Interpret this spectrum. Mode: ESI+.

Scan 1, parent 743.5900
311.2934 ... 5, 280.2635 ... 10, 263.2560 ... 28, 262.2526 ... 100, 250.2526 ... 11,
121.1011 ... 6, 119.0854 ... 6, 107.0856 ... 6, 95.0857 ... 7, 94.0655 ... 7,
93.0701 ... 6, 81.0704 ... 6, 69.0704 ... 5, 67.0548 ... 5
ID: A weak lead: HexCer 36:2;O3, C42H79NO9, [M+H]+. What was isolated is the M+1 isotope of that ion. Confidence 0.53. tR 9.4 min.

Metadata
Organism: Euphorbiaceae
Mass spectrometer: Q-Exactive Plus
Preparation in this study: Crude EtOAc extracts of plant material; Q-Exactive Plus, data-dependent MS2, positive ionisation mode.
Extract: ethyl acetate
Setting: New Caledonia
Method: Q-Exactive Plus, ddMS2, positive mode
Material: plant crude extract
Title: New Caledonian Euphorbiaceae part1
